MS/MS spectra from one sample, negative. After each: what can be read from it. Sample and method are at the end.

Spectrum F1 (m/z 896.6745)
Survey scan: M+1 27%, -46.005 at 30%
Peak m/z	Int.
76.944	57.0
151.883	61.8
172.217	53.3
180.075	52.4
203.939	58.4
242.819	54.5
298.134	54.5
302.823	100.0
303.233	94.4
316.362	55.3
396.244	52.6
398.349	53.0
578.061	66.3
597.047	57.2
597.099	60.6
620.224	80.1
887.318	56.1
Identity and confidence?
Ion formula probably C51H95NO9P-. This ion alone may not settle the call. Much of the strong signal is not assigned to this ion. Elutes at 17.3 min. CE 30.

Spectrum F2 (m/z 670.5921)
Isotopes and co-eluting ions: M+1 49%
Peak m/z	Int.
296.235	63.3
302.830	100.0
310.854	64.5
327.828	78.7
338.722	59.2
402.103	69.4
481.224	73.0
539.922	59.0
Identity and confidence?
Reads as inorganic or metal-containing ion. Elutes at 17.4 min. CE 30.

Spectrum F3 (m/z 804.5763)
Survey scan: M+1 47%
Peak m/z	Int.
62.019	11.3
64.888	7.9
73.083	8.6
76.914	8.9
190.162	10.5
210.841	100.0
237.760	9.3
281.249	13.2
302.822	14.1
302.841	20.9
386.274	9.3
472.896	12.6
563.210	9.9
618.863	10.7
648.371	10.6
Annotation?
Composition C43H83NO10P-; not identified further. Much of the strong signal is not assigned to this ion. Elutes at 17.5 min. CE 30.

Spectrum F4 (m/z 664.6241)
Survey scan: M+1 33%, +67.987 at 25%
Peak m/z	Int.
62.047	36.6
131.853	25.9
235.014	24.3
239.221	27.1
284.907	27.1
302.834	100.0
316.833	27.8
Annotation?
Reads as inorganic or metal-containing ion. Elutes at 17.4 min. CE 30.

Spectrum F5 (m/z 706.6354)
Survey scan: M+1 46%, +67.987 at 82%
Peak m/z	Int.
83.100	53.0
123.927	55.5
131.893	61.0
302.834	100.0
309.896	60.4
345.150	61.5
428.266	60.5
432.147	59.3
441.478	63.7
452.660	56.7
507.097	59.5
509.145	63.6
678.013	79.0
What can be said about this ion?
Ion formula probably C44H84NO5-. Much of the strong signal is not assigned to this ion. Elutes at 17.6 min. CE 30.

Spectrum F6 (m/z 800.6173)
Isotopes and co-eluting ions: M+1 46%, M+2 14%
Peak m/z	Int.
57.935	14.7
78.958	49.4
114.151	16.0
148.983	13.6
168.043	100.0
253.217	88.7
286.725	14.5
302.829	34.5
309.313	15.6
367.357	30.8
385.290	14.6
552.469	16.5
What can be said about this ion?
Tentatively the lipid PE 40:1 (C45H88NO8P, [M-H]-). Elutes at 17.4 min. CE 30.

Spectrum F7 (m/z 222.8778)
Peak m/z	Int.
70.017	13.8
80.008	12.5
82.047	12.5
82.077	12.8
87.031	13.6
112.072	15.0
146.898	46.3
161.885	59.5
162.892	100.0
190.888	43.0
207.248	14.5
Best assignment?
Reads as inorganic or metal-containing ion. Elutes at 18.0 min. CE 30.

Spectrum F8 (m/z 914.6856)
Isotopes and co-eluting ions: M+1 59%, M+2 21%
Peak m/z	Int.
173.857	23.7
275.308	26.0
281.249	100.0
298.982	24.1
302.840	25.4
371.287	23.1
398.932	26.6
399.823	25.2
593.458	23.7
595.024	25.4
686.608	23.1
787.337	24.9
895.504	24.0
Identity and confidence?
Probably PC 42:2, C50H96NO8P, as [M+HCOO]-. Much of the strong signal is not assigned to this ion. Elutes at 17.4 min. CE 30.

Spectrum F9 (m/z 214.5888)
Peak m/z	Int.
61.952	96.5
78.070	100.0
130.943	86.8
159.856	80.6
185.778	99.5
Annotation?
Reads as inorganic or metal-containing ion. Elutes at 17.9 min. CE 30.

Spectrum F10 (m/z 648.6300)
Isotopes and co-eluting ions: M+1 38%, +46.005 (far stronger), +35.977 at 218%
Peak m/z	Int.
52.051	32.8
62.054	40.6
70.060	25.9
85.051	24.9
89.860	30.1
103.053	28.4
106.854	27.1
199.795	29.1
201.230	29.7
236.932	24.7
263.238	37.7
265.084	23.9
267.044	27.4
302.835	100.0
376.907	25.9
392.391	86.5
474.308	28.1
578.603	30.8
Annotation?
Ion formula probably C42H82NO3-. Much of the strong signal is not assigned to this ion. Elutes at 17.9 min. CE 30.

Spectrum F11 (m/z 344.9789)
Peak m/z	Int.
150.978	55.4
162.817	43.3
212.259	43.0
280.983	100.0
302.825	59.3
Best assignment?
Reads as inorganic or metal-containing ion. Elutes at 17.4 min. CE 30.

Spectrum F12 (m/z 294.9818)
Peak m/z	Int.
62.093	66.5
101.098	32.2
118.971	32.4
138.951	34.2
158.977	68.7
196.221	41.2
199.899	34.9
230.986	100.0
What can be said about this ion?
Reads as inorganic or metal-containing ion. Elutes at 17.3 min. CE 30.

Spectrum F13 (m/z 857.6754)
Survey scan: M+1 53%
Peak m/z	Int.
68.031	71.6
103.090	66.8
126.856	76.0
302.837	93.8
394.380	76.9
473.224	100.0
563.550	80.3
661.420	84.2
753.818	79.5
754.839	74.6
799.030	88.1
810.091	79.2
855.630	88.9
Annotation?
Ion formula probably C48H94N2O8P-. Much of the strong signal is not assigned to this ion. Elutes at 17.4 min. CE 30.

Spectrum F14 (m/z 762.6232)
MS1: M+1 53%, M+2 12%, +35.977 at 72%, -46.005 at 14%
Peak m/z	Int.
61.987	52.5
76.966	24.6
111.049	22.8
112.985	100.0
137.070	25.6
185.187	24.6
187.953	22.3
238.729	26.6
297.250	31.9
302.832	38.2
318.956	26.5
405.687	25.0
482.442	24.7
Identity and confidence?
Composition C44H85NNaO7-; not identified further. This ion alone may not settle the call. Much of the strong signal is not assigned to this ion. Elutes at 17.8 min. CE 30.

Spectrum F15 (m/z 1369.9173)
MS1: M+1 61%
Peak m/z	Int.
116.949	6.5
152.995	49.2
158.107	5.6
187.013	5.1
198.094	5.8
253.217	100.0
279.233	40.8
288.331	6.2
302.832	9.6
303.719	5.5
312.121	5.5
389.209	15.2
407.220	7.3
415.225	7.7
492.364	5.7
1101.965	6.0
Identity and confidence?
Ion formula probably C75H135O17P2-. Class: Glycerophospholipids. Elutes at 18.2 min. CE 30.

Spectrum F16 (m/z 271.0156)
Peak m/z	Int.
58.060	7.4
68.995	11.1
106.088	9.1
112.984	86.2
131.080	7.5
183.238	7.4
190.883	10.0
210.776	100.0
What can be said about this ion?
Reads as inorganic or metal-containing ion. Elutes at 17.9 min. CE 30.

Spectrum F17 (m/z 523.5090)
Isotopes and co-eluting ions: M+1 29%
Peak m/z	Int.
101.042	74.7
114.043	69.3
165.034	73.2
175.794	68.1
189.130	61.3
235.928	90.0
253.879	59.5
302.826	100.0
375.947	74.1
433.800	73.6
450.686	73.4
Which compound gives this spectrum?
Reads as inorganic or metal-containing ion. Elutes at 17.5 min. CE 30.

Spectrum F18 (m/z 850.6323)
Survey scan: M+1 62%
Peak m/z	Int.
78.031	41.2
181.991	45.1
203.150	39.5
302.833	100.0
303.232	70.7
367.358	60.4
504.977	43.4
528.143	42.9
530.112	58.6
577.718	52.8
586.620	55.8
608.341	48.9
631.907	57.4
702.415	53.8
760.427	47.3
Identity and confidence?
Ion formula probably C49H89NO8P-. This scan alone may not settle the call. Much of the strong signal is not assigned to this ion. Elutes at 17.4 min. CE 30.

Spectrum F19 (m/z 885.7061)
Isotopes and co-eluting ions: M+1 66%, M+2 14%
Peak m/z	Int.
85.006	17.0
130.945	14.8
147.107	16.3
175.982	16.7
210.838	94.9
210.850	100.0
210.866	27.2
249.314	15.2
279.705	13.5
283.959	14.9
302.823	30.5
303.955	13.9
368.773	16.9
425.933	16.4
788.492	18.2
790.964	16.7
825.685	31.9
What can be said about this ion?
Losses from the precursor: C2H4O2 to 825.685. Ion formula probably C50H98N2O8P-. Much of the strong signal is not assigned to this ion. Elutes at 17.3 min. CE 30.

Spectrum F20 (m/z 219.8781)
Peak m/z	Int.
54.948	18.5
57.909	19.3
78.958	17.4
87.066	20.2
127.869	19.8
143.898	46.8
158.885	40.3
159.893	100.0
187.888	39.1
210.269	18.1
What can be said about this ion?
Reads as inorganic or metal-containing ion. Elutes at 17.9 min. CE 30.

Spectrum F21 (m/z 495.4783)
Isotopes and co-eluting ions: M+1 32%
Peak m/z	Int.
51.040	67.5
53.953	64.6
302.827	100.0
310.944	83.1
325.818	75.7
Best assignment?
Ion formula probably C32H63O3-. Much of the strong signal is not assigned to this ion. Elutes at 17.5 min. CE 30.

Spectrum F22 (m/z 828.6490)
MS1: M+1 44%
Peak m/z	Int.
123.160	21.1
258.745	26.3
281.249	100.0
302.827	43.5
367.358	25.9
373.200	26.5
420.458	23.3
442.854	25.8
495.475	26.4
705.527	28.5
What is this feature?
C47H91NO8P-; most likely C47H92NO8P as [M-H]-. No structure assigned. Class: Glycerophospholipids. Elutes at 18.0 min. CE 30.

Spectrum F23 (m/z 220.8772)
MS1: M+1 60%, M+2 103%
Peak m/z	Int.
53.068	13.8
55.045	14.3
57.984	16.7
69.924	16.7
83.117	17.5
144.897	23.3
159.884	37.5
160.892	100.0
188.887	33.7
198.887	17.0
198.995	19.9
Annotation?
Reads as inorganic or metal-containing ion. Elutes at 17.9 min. CE 30.

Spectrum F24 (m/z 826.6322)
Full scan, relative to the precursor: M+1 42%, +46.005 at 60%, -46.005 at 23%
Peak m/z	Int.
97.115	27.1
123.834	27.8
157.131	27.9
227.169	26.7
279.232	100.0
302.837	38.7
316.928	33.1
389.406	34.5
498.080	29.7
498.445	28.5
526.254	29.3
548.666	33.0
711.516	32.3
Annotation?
Ion formula probably C47H89NO8P-. Elutes at 17.4 min. CE 30.

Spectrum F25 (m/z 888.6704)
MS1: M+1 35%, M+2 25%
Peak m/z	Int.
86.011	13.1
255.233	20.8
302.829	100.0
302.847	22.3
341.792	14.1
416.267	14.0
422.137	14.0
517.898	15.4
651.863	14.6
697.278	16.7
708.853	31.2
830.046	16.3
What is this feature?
Ion formula probably C49H95NO10P-. This scan alone may not settle the call. Much of the strong signal is not assigned to this ion. Elutes at 17.4 min. CE 30.

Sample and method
Acquired on: Thermo Q Exactive HF-X Orbitrap
Run type: pooled QC
Method: data-dependent MS2, negative mode
This injection: material: Hep3B Cells; chromatography: Reversed phase; Thermo Accucore C30 (150 x 2.1mm,2.6um)
Data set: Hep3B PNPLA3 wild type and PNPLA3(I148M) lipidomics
